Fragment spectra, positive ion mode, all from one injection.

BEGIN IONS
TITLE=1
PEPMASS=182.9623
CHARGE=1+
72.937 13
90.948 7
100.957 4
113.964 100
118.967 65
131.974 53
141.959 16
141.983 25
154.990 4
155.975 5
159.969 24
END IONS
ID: Reads as inorganic or metal-containing ion. Estimated probability 0.80. tR 615 s.

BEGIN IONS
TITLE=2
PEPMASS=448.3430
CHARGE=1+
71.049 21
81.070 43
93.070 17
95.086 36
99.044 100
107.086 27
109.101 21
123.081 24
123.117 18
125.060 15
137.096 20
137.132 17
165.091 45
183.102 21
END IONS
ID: Tentative composition C27H46NO4+. Estimated probability 0.80. tR 413 s.
Assigned peaks: 71.049: C4H7O+; 81.070: C6H9+; 93.070: C7H9+; 95.086: C7H11+; 99.044: C5H7O2+; 107.086: C8H11+; 109.101: C8H13+; 123.081: C8H11O+; 123.117: C9H15+; 125.060: C7H9O2+; 137.096: C9H13O+; 137.132: C10H17+; 165.091: C10H13O2+; 183.102: C10H15O3+

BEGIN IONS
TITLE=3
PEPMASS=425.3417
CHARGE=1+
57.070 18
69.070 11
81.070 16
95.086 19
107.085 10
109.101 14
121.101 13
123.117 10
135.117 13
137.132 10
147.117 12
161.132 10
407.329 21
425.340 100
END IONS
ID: The ion is C29H45O2+. Estimated probability 0.99. tR 421 s.
Assigned peaks: 57.070: C4H9+; 69.070: C5H9+; 81.070: C6H9+; 95.086: C7H11+; 107.085: C8H11+; 109.101: C8H13+; 121.101: C9H13+; 123.117: C9H15+; 135.117: C10H15+; 137.132: C10H17+; 147.117: C11H15+; 161.132: C12H17+; 425.340: C29H45O2+ precursor

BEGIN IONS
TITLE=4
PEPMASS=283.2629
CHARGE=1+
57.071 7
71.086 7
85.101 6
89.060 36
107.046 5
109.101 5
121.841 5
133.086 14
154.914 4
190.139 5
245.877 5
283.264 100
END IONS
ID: Tentative composition C18H35O2+. Estimated probability 0.80. tR 448 s.
Assigned peaks: 57.071: C4H9+; 71.086: C5H11+; 85.101: C6H13+ loss of C12H22O2; 109.101: C8H13+ loss of C10H22O2; 283.264: C18H35O2+ precursor

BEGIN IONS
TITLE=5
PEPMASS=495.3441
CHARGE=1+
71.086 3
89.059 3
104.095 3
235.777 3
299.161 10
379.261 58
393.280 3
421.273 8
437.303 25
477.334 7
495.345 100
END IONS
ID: Ion C30H48NaO4+, likely [M+Na]+ of C30H48O4; structure open. A better scan would help confirm this. Estimated probability 0.80. tR 414 s.
Assigned peaks: 71.086: C5H11+; 299.161: C17H24NaO3+ loss of C13H24O; 379.261: C24H36NaO2+ loss of C6H12O2; 393.280: C27H37O2+ loss of C3H11NaO2; 421.273: C26H38NaO3+ loss of C4H10O; 437.303: C27H42NaO3+ loss of C3H6O; 477.334: C30H46NaO3+ loss of H2O; 495.345: C30H48NaO4+ precursor
Chance of each structure for C30H48O4 [M+Na]+: 27-Hydroxyisomangiferolic acid, CC(CCC=C(CO)C(=O)O)C1CCC2(C)C3CCC4C(C)(C)C(O)CCC45CC35CCC12C 0.10; CC(=CCCC(C)=CCCC1C(C)(O)CCC2C(C)(C)C(=O)CCC12C)CCC=C(C)C(=O)O 0.06; 3,22-Dihydroxycycloart-24-en-26-oic acid, CC(=CCC(O)C(C)C1CCC2(C)C3CCC4C(C)(C)C(O)CCC45CC35CCC12C)C(=O)O 0.03; none of these 0.81

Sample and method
Organism: Homo sapiens
Instrument: Q Exactive
Clinical group: Staphylococcus aureus device infection
Time: day 3
Treatment: bacteriophage therapy with antibiotics
Method: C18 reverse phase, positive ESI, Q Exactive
Extract: ethanol-water (1:1)
Material: skin swab
Data set: Bacteriophage
Accession: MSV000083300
